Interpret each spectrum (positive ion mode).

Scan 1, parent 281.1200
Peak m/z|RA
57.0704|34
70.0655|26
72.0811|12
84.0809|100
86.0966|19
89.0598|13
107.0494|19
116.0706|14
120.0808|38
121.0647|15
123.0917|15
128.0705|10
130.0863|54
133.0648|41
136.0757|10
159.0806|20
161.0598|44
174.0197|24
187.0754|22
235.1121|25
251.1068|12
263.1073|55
Small ions: 107.0494 C7H7O+, 89.0598 C4H9O2+, 72.0811 C4H10N+, 70.0655 C4H8N+, 57.0704 C4H9+. Possible markers: 70.0655 (proline immonium). Retention 1.9 min.

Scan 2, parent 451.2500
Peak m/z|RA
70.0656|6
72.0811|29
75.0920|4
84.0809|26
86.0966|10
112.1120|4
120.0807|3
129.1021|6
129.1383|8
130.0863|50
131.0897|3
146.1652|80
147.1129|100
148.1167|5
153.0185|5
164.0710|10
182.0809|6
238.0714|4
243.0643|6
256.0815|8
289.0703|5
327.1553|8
Small ions: 147.1129 C6H15N2O2+, 146.1652 C7H20N3+, 129.1383 C7H17N2+, 86.0966 C5H12N+, 84.0809 C5H10N+, 72.0811 C4H10N+, 70.0656 C4H8N+. Possible markers: 84.0809 (lysine or pipecolate immonium). Retention 2.0 min.

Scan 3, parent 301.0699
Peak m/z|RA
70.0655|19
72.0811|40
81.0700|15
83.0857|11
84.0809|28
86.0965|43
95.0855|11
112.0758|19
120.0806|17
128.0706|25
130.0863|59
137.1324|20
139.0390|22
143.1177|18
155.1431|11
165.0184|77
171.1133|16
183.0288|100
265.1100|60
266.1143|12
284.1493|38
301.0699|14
Small ions: 120.0806 C8H10N+, 95.0855 C7H11+, 86.0965 C5H12N+, 84.0809 C5H10N+, 83.0857 C6H11+, 81.0700 C6H9+, 72.0811 C4H10N+, 70.0655 C4H8N+. Possible markers: 120.0806 (phenylalanine immonium), 86.0965 (leucine or isoleucine immonium), 84.0809 (lysine or pipecolate immonium). Retention 1.9 min.

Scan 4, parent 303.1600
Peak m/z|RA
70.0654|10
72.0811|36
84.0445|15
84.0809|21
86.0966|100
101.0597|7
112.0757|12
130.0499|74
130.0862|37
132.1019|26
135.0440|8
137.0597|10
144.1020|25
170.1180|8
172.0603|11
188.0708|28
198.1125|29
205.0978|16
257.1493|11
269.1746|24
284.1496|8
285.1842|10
Small ions: 170.1180 C9H16NO2+, 86.0966 C5H12N+, 84.0809 C5H10N+, 84.0445 C4H6NO+, 72.0811 C4H10N+, 70.0654 C4H8N+. Possible markers: 86.0966 (leucine or isoleucine immonium), 84.0809 (lysine or pipecolate immonium), 84.0445 (glutamate or glutamine fragment). Retention 2.0 min.

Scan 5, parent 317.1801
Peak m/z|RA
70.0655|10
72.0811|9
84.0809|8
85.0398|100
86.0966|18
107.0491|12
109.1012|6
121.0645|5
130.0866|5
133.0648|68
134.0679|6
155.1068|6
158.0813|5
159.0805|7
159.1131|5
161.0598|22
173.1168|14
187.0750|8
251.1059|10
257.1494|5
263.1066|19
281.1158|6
Small ions: 155.1068 C9H15O2+, 109.1012 C8H13+, 86.0966 C5H12N+, 85.0398 C3H5N2O+, 84.0809 C5H10N+, 72.0811 C4H10N+, 70.0655 C4H8N+. Possible markers: 86.0966 (leucine or isoleucine immonium). Retention 1.9 min.

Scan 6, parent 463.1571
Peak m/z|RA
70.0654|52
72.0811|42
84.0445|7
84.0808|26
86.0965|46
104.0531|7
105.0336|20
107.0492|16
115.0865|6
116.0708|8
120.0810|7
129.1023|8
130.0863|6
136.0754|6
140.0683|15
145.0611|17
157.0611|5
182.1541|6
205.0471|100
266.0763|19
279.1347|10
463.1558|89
Tentative formulas, best first: C19H23N6O8+, score 0.09. Small ions: 120.0810 C8H10N+, 116.0708 C5H10NO2+, 115.0865 C5H11N2O+, 86.0965 C5H12N+, 84.0808 C5H10N+, 84.0445 C4H6NO+, 72.0811 C4H10N+, 70.0654 C4H8N+. Possible markers: 86.0965 (leucine or isoleucine immonium), 84.0808 (lysine or pipecolate immonium), 70.0654 (proline immonium). Retention 1.9 min.

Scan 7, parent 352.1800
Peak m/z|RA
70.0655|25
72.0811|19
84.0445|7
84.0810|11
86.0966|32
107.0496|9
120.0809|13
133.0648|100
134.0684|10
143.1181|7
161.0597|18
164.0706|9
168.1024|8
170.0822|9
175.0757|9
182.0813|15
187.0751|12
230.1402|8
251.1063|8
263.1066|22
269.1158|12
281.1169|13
Small ions: 143.1181 C7H15N2O+, 120.0809 C8H10N+, 107.0496 C7H7O+, 86.0966 C5H12N+, 84.0810 C5H10N+, 84.0445 C4H6NO+, 72.0811 C4H10N+, 70.0655 C4H8N+. Possible markers: 86.0966 (leucine or isoleucine immonium), 70.0655 (proline immonium). Retention 1.9 min.

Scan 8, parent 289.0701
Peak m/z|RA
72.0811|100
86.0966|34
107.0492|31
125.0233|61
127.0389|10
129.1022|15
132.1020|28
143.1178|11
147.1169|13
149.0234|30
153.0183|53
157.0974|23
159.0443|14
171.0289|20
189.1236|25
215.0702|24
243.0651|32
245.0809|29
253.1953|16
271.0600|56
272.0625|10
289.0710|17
Precursor loses H2O to 271.0600, CO2 to 245.0809, CH2O2 to 243.0651, C2H2O3 to 215.0702. Small ions: 86.0966 C5H12N+, 72.0811 C4H10N+. Possible markers: 86.0966 (leucine or isoleucine immonium). Retention 1.9 min.

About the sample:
Organism: Rattus norvegicus
Mass spectrometer: Q Exactive
Run details: material: feces
Study: ONR RatStudy
Keywords: Sleep Deprivation
MassIVE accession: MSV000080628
